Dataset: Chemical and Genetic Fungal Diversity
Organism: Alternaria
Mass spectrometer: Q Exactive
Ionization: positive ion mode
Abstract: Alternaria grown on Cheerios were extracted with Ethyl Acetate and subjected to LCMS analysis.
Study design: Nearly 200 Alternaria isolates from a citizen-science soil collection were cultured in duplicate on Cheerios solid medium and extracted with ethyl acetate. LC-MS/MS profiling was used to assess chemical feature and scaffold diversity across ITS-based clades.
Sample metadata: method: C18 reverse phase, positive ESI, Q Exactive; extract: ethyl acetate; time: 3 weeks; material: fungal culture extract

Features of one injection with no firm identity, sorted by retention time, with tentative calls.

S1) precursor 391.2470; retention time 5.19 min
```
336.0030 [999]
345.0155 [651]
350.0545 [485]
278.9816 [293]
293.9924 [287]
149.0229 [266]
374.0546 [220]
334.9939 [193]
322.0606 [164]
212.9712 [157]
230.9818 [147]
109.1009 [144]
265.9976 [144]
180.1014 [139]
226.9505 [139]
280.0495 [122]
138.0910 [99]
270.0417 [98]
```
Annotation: Composition C23H35O5+; not identified further. A better scan would help confirm this. Much of the strong signal is not assigned to this ion.

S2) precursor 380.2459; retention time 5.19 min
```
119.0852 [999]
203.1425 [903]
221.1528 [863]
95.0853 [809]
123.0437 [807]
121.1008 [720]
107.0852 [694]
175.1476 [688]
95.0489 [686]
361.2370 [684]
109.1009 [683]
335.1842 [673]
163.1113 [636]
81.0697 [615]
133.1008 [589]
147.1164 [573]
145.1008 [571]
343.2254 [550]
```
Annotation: By mass alone: 163.1113 C11H15O+, 147.1164 C11H15+, 145.1008 C11H13+, 133.1008 C10H13+, 123.0437 C7H7O2+, 119.0852 C9H11+, 109.1009 C8H13+, 107.0852 C8H11+, 95.0853 C7H11+, 95.0489 C6H7O+, 81.0697 C6H9+. Formula: undetermined. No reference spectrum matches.

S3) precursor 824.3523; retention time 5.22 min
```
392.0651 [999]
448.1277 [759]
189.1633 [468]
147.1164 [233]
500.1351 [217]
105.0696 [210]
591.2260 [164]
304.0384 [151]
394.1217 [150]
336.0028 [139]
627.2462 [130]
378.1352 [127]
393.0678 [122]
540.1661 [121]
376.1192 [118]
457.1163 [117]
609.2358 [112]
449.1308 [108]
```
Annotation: By mass alone: 147.1164 C11H15+, 105.0696 C8H9+. Formula: undetermined. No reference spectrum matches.

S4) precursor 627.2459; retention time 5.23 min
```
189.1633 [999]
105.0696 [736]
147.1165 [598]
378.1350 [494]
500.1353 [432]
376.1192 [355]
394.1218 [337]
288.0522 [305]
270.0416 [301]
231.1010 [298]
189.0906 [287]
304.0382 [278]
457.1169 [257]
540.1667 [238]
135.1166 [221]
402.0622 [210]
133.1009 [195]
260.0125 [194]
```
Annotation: By mass alone: 147.1165 C11H15+, 135.1166 C10H15+, 133.1009 C10H13+, 105.0696 C8H9+. Ranked ion formulas (unconfirmed): C31H39N4O8S+ 0.12. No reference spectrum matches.

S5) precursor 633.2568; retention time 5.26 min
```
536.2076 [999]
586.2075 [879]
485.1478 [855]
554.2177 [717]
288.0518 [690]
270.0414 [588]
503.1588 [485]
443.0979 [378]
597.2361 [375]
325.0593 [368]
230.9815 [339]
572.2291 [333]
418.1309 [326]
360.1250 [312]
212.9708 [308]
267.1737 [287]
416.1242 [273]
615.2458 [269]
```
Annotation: Losses from the precursor: H2O to 615.2458, 2 H2O to 597.2361. Ranked ion formulas (unconfirmed): C30H41N4O9S+ 0.20. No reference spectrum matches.

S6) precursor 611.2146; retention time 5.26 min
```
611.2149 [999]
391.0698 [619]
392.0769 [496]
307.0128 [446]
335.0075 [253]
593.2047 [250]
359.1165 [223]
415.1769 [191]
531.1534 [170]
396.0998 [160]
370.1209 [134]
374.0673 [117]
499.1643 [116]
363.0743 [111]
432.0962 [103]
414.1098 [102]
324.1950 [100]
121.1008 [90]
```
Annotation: Losses from the precursor: H2O to 593.2047. Ranked ion formulas (unconfirmed): C36H32N2NaO6+ 0.09; C38H31N2O6+ 0.09. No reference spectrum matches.

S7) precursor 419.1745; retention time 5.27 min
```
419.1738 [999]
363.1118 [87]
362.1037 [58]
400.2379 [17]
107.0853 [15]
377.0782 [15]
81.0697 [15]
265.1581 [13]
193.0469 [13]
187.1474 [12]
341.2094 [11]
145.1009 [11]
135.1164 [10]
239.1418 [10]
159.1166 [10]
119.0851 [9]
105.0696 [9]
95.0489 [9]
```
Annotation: Losses from the precursor: C4H8 to 363.1118. Ranked ion formulas (unconfirmed): C28H23N2O2+ 0.52. The first would be C28H22N2O2 as [M+H]+. If C28H23N2O2+: peaks explained: 363.1118 C24H15N2O2+, 159.1166 C12H15+, 145.1009 C11H13+, 119.0851 C9H11+, 107.0853 C8H11+, 105.0696 C8H9+, 95.0489 C6H7O+, 81.0697 C6H9+. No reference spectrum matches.

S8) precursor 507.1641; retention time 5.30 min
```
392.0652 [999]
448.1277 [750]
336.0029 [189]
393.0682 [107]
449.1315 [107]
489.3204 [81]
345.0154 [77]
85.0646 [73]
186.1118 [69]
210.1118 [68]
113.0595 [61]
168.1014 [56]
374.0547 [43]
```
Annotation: By mass alone: 113.0595 C6H9O2+, 85.0646 C5H9O+. Formula: undetermined. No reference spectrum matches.

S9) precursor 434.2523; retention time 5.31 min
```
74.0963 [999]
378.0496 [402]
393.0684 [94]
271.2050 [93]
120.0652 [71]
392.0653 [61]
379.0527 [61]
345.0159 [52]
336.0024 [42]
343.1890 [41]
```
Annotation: C24H36NO6+; most likely C24H35NO6 as [M+H]+. No structure assigned. Confidence 0.74.
Peak formulas, by exact mass: m/z 74.0963 C4H12N+ | m/z 120.0652 C4H10NO3+ | m/z 271.2050 C19H27O+ | m/z 343.1890 C21H27O4+

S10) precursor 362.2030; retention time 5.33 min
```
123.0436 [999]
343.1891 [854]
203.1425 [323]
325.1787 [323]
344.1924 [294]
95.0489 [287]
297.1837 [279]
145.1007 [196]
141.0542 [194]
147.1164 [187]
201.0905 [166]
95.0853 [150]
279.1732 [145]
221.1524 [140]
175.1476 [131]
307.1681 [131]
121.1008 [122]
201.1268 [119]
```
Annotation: Best ion formula, uncertain: C21H29O5+. What was isolated is the M+1 isotope of that ion. Confidence 0.89.

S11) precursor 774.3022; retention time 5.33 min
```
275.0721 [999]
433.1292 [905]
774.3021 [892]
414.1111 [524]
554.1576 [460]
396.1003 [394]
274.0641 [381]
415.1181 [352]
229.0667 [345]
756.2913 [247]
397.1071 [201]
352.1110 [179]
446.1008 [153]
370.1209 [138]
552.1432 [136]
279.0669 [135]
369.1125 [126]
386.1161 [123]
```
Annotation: Losses from the precursor: H2O to 756.2913. Formula: undetermined. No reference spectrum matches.

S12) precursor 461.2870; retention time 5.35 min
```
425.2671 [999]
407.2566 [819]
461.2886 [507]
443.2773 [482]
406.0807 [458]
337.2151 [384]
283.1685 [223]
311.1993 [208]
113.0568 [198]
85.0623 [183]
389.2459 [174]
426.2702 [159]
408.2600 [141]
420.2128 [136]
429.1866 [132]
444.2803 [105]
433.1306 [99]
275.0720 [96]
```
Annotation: C27H41O6+; most likely C27H40O6 as [M+H]+. No structure assigned. Confidence 0.74.
Peak formulas, by exact mass: m/z 283.1685 C19H23O2+ | m/z 311.1993 C21H27O2+ | m/z 389.2459 C27H33O2+ | m/z 407.2566 C27H35O3+ | m/z 425.2671 C27H37O4+ | m/z 443.2773 C27H39O5+ | m/z 461.2886 precursor

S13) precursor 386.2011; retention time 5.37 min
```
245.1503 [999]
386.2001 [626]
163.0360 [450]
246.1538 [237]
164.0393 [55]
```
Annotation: C21H30NaO5+; most likely C21H30O5 as [M+Na]+. No structure assigned. What was isolated is the M+1 isotope of that ion. Confidence 0.77.

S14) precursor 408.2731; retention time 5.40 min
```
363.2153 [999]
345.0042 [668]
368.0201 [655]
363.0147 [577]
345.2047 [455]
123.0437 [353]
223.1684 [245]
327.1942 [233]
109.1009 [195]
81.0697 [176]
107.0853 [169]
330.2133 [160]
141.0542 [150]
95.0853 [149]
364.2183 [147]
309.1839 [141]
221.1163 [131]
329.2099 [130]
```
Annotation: Best ion formula, uncertain: C23H38NO5+. Confidence 0.57.
Peak formulas, by exact mass: m/z 81.0697 C6H9+ | m/z 95.0853 C7H11+ | m/z 107.0853 C8H11+ | m/z 109.1009 C8H13+ | m/z 123.0437 C7H7O2+ | m/z 141.0542 C7H9O3+ | m/z 221.1163 C13H17O3+ | m/z 223.1684 C14H23O2+ | m/z 309.1839 C21H25O2+ | m/z 327.1942 C21H27O3+ | m/z 329.2099 C21H29O3+ | m/z 345.2047 C21H29O4+ | m/z 363.2153 C21H31O5+

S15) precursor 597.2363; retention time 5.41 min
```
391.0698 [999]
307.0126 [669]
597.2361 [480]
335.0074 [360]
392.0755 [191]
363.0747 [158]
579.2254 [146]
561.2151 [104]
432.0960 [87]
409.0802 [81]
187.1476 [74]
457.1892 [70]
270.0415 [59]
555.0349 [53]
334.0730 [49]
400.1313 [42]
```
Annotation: Losses from the precursor: H2O to 579.2254, 2 H2O to 561.2151. Formula: undetermined. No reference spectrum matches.

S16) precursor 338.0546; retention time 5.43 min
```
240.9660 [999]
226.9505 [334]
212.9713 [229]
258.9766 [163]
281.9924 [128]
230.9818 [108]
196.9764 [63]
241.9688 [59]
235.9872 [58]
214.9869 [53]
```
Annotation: Likely inorganic or metal-containing ion. Confidence 0.80.

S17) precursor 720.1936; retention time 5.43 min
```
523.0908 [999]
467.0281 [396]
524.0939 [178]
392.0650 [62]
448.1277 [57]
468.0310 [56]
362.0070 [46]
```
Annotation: Ranked ion formulas (unconfirmed): C22H43NO23P+ 0.17. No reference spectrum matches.

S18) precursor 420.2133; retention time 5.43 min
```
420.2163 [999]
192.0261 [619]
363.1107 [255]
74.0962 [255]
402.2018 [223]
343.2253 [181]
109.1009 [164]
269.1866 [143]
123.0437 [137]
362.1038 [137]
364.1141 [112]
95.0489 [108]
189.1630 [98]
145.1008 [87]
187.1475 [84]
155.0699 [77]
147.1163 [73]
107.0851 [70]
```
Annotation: Losses from the precursor: H2O to 402.2018. By mass alone: 155.0699 C8H11O3+, 147.1163 C11H15+, 145.1008 C11H13+, 123.0437 C7H7O2+, 109.1009 C8H13+, 107.0851 C8H11+, 95.0489 C6H7O+, 74.0962 C4H12N+. Formula: undetermined. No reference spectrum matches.

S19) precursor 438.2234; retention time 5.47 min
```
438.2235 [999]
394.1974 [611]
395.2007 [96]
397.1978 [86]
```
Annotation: C24H33NNaO5+; most likely C24H33NO5 as [M+Na]+. No structure assigned. Confidence 0.78.
Peak formulas, by exact mass: m/z 394.1974 C22H29NNaO4+ | m/z 397.1978 C22H30NaO5+ | m/z 438.2235 precursor

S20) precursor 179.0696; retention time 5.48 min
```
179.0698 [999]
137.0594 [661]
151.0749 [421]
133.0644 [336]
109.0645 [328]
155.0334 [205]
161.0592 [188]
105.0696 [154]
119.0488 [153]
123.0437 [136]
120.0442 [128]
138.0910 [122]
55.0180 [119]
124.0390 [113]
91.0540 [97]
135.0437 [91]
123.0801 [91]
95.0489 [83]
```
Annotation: Composition C10H11O3+; not identified further. A better scan would help confirm this. Confidence 0.98.
Peak formulas, by exact mass: m/z 55.0180 C3H3O+ | m/z 91.0540 C7H7+ | m/z 95.0489 C6H7O+ | m/z 105.0696 C8H9+ | m/z 109.0645 C7H9O+ | m/z 119.0488 C8H7O+ | m/z 123.0437 C7H7O2+ | m/z 123.0801 C8H11O+ | m/z 133.0644 C9H9O+ | m/z 135.0437 C8H7O2+ | m/z 137.0594 C8H9O2+ | m/z 151.0749 C9H11O2+ | m/z 161.0592 C10H9O2+ | m/z 179.0698 precursor

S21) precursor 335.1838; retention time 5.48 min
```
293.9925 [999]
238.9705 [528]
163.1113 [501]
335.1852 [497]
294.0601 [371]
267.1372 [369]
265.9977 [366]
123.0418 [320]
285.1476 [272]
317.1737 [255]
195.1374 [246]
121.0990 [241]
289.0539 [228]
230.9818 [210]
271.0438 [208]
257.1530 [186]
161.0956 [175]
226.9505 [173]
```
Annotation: Losses from the precursor: H2O to 317.1737. By mass alone: 163.1113 C11H15O+. Formula: undetermined. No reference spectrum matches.

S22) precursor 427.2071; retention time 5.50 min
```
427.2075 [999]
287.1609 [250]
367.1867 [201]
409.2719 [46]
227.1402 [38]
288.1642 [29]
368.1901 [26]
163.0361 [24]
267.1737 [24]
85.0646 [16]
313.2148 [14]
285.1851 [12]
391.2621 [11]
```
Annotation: [M+Na]+ of C23H32O6; probably CC(=O)OC1CC(=O)C2(C)C3CC4=C(OC(C)CC4=O)OC3(C)CCC2C1(C)C or a near isomer. Confidence 0.77.
Ranked candidates for C23H32O6 [M+Na]+: CC(=O)OC1CC(=O)C2(C)C3CC4=C(OC(C)CC4=O)OC3(C)CCC2C1(C)C, p=11% | not listed, p=89%
Peak formulas, by exact mass: m/z 85.0646 C5H9O+ | m/z 163.0361 C7H8NaO3+ | m/z 227.1402 C14H20NaO+ | m/z 267.1737 C19H23O+ | m/z 285.1851 C19H25O2+ | m/z 287.1609 C16H24NaO3+ | m/z 313.2148 C21H29O2+ | m/z 367.1867 C21H28NaO4+ | m/z 427.2075 precursor

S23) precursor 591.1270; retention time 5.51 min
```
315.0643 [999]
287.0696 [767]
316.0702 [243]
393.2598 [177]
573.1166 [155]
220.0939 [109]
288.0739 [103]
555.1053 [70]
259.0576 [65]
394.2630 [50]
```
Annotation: C34H23O10+; most likely C34H22O10 as [M+H]+. No structure assigned. Confidence 0.74.
Peak formulas, by exact mass: m/z 287.0696 C19H11O3+ | m/z 315.0643 C20H11O4+ | m/z 555.1053 C34H19O8+ | m/z 573.1166 C34H21O9+

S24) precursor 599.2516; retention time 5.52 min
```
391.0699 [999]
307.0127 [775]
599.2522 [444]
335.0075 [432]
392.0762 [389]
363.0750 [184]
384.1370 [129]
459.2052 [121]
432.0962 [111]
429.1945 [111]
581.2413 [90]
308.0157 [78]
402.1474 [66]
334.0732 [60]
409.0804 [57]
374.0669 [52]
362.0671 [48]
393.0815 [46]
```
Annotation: Ranked ion formulas (unconfirmed): C30H39N4O7S+ 0.20. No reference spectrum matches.

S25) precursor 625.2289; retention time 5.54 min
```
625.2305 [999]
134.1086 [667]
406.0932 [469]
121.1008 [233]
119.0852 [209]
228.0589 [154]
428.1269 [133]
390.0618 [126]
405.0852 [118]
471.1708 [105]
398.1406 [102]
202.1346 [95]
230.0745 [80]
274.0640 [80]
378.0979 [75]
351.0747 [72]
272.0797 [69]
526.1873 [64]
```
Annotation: By mass alone: 119.0852 C9H11+. Formula: undetermined. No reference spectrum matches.
